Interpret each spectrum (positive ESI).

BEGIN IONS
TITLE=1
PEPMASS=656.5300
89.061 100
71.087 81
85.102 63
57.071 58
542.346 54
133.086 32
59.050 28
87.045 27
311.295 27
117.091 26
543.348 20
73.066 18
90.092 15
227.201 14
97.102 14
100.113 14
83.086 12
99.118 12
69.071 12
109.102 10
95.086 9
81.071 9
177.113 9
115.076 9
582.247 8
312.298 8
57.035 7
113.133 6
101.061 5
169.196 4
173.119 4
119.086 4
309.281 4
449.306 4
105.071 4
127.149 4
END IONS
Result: Tentatively CCCCCCCCCCCCCCOCC(C)OCC(C)OCCOCCOCCOCCOCCOCCOCCO or a related isomer (C34H70O10, [M+NH4]+). Likely class: Organooxygen compounds. Confidence 0.51. It comes off at 17.0 min.
Possible structures for C34H70O10 [M+NH4]+ (probability): 0.10 CCCCCCCCCCCCOCC(C)OCC(C)OCC(C)OCC(C)OCCOCCOCCOCCOCCO | 0.10 CCCCCCCCCCCCCCCCOCCOCCOCCOCCOCCOCCOCCOCCOCCO | 0.05 CCCCCCCCCCCCCCOCC(C)OCC(C)OCCOCCOCCOCCOCCOCCOCCO | 0.75 something else
Peak formulas, by exact mass: 57.035 C3H5O+ | 57.071 C4H9+ | 59.050 C3H7O+ | 69.071 C5H9+ | 71.087 C5H11+ | 73.066 C4H9O+ | 81.071 C6H9+ | 83.086 C6H11+ | 85.102 C6H13+ | 87.045 C4H7O2+ | 95.086 C7H11+ | 97.102 C7H13+ | 99.118 C7H15+ | 101.061 C5H9O2+ | 109.102 C8H13+ | 113.133 C8H17+ | 115.076 C6H11O2+ | 117.091 C6H13O2+ | 119.086 C9H11+ | 169.196 C12H25+ | 227.201 C14H27O2+ | 311.295 C20H39O2+

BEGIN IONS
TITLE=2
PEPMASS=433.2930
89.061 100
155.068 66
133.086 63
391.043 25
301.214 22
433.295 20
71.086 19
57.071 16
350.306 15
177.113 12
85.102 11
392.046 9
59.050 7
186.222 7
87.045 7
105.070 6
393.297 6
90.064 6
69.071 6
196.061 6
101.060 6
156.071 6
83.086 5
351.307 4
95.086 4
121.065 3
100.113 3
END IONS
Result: Small ions: 133.086 C6H13O3+, 105.070 C8H9+, 101.060 C5H9O2+, 89.061 C4H9O2+, 87.045 C4H7O2+, 85.102 C6H13+, 71.086 C5H11+, 69.071 C5H9+. Commonly read as 133.086 (polyethylene glycol unit), 89.061 (polyethylene glycol unit), though other structures fit. Tentative formulas, best first: C24H42NaO5+ (62% of fragment height). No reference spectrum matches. It comes off at 16.9 min.

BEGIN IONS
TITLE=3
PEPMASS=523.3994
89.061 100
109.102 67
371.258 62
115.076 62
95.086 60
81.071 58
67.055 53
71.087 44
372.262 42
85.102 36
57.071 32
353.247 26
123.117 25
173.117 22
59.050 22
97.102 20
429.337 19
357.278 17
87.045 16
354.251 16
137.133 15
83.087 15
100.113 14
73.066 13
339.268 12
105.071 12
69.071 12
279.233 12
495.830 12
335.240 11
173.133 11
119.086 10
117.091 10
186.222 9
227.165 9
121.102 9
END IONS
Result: Best ion formula, uncertain: C31H55O6+. Confidence 0.62. It comes off at 17.0 min.
Peak formulas, by exact mass: 57.071 C4H9+ | 59.050 C3H7O+ | 67.055 C5H7+ | 69.071 C5H9+ | 71.087 C5H11+ | 73.066 C4H9O+ | 81.071 C6H9+ | 83.087 C6H11+ | 85.102 C6H13+ | 87.045 C4H7O2+ | 95.086 C7H11+ | 97.102 C7H13+ | 105.071 C8H9+ | 109.102 C8H13+ | 115.076 C6H11O2+ | 117.091 C6H13O2+ | 119.086 C9H11+ | 121.102 C9H13+ | 123.117 C9H15+ | 137.133 C10H17+ | 173.117 C9H17O3+ | 173.133 C13H17+ | 227.165 C13H23O3+ | 279.233 C18H31O2+ | 429.337 C28H45O3+ (loss of C3H10O3)

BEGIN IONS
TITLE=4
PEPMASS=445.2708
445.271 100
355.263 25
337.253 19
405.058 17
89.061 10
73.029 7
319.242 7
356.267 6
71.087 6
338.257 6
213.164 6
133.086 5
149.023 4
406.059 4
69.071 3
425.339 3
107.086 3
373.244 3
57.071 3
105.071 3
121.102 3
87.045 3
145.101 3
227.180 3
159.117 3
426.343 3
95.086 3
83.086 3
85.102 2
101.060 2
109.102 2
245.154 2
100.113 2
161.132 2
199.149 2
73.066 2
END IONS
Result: Small ions: 159.117 C12H15+, 145.101 C11H13+, 133.086 C6H13O3+, 121.102 C9H13+, 109.102 C8H13+, 107.086 C8H11+, 105.071 C8H9+, 101.060 C5H9O2+, 100.113 C6H14N+, 95.086 C7H11+, 89.061 C4H9O2+, 87.045 C4H7O2+, 85.102 C6H13+, 83.086 C6H11+, 73.066 C4H9O+, 73.029 C3H5O2+, 71.087 C5H11+, 69.071 C5H9+. Commonly read as 133.086 (polyethylene glycol unit), 89.061 (polyethylene glycol unit), though other structures fit. No confident formula. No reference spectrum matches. It comes off at 16.9 min.

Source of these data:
Source: Fusarium fujikuroi
Instrument: Q Exactive
Material: culture extract
Medium: low-nitrogen ICI medium (6 mM NH4NO3)
Treatment: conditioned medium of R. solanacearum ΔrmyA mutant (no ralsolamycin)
Title: Fusarium
